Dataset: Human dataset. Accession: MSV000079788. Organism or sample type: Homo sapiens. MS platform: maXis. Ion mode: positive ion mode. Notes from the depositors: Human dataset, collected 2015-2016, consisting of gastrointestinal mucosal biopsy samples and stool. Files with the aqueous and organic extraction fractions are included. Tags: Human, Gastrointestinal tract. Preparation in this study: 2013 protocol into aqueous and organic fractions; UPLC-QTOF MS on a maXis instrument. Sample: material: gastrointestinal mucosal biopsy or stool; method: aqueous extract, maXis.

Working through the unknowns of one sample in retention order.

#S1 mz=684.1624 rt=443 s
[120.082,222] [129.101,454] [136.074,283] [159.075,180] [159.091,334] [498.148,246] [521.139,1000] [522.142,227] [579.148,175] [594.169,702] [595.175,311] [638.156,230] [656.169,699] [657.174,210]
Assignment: Neutral losses: CO to 656.169, CH2O2 to 638.156.

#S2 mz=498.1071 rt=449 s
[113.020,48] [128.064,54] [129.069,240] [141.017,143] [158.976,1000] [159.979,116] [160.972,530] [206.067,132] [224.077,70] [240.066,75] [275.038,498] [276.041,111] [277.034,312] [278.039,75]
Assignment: Best ion formula, uncertain: C23H26Cl2NO7+. (p = 0.59).
Peak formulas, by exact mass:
- 129.069 C10H9+
- 141.017 C6H5O4+
- 158.976 C7H5Cl2+
- 160.972 C4HO7+
- 275.038 C16H13Cl2+
- 277.034 C13H9O7+

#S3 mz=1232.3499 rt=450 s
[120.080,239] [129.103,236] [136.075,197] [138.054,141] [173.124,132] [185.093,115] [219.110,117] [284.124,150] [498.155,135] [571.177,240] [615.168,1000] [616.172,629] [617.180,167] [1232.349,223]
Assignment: Not annotated.

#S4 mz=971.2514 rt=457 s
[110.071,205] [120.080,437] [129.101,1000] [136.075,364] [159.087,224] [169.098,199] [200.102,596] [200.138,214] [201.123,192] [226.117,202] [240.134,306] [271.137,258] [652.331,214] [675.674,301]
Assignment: Not annotated.

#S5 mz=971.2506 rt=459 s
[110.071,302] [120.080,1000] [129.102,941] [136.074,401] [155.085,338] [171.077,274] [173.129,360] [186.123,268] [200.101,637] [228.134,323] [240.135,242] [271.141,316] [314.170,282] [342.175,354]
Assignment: Low-mass fragments fit 155.085 C12H11+.

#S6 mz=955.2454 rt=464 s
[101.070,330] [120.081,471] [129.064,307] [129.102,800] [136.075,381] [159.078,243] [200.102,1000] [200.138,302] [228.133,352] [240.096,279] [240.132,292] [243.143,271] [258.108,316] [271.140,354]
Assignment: Low-mass fragments fit 101.070 C4H9N2O+.

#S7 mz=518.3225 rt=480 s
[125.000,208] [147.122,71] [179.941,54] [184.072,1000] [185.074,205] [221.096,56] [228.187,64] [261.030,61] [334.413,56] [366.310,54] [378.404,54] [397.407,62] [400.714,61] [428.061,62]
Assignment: A weak lead: LPC 18:3, C26H48NO7P, [M+H]+. (p = 0.60).
Peak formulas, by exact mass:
- 125.000 C2H6O4P+
- 184.072 C5H15NO4P+
- 221.096 C16H13O+
- 366.310 C19H45NO3P+

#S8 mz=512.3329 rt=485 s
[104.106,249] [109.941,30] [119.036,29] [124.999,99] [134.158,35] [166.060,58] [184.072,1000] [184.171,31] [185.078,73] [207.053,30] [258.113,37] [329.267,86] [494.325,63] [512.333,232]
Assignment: Likely formula C24H50NO8P ([M+H]+, ion C24H51NO8P+). Class: Glycerophospholipids. (p = 0.77).
Peak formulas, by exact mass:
- 104.106 C5H14NO+
- 124.999 C2H6O4P+
- 184.072 C5H15NO4P+
- 329.267 C19H37O4+
- 494.325 C24H49NO7P+ loss of H2O
- 512.333 C24H51NO8P+ (precursor)

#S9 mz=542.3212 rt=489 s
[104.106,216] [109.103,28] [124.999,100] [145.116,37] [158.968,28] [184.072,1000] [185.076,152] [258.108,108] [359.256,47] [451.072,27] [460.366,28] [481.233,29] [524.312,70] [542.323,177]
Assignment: Probably LPC 20:5, C28H48NO7P, as [M+H]+. (p = 0.78).
Peak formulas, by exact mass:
- 104.106 C5H14NO+
- 124.999 C2H6O4P+
- 184.072 C5H15NO4P+
- 258.108 C8H21NO6P+
- 359.256 C23H35O3+
- 524.312 C28H47NO6P+ loss of H2O
- 542.323 C28H49NO7P+ (precursor)

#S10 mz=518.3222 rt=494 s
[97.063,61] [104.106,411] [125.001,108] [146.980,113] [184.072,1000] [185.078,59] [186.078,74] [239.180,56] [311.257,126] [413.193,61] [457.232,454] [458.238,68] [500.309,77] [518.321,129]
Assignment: Probably LPC 18:3, C26H48NO7P, as [M+H]+. (p = 0.73).
Peak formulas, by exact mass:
- 97.063 C6H9O+
- 104.106 C5H14NO+
- 184.072 C5H15NO4P+
- 311.257 C19H35O3+
- 500.309 C26H47NO6P+ loss of H2O
- 518.321 C26H49NO7P+ (precursor)

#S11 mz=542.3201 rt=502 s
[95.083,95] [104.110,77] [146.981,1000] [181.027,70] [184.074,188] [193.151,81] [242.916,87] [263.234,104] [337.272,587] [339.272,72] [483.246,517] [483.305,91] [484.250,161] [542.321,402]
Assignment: A weak lead: LPC 18:2, C26H50NO7P, [M+Na]+. (p = 0.59).
Peak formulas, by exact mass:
- 146.981 C2H5NaO4P+
- 184.074 C12H10NO+
- 483.246 C23H41NaO7P+ loss of C3H9N
- 542.321 C26H50NNaO7P+ (precursor)

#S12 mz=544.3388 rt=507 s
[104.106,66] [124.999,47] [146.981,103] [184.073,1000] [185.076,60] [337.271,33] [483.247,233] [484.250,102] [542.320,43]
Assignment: A weak lead: LPC 20:4, C28H50NO7P, [M+H]+. (p = 0.57).
Peak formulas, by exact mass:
- 104.106 C5H14NO+
- 124.999 C2H6O4P+
- 184.073 C5H15NO4P+

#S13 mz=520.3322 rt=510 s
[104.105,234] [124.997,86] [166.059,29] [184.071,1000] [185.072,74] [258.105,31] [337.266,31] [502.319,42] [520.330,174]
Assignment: Best ion formula, uncertain: C24H50NNaO7P+. The selected precursor is its M+2 isotope peak. (p = 0.59)

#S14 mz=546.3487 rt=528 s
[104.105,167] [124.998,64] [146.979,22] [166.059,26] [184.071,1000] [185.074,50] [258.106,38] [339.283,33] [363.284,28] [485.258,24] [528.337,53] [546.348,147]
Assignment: A weak lead: LPC 20:3, C28H52NO7P, [M+H]+. (p = 0.52).
Peak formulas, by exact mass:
- 104.105 C5H14NO+
- 124.998 C2H6O4P+
- 184.071 C5H15NO4P+
- 528.337 C28H51NO6P+ loss of H2O
- 546.348 C28H53NO7P+ (precursor)

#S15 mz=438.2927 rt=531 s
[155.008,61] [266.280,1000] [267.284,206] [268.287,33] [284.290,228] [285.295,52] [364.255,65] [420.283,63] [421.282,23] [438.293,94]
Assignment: Composition C21H45NO6P+; not identified further. This scan alone may not settle the call.
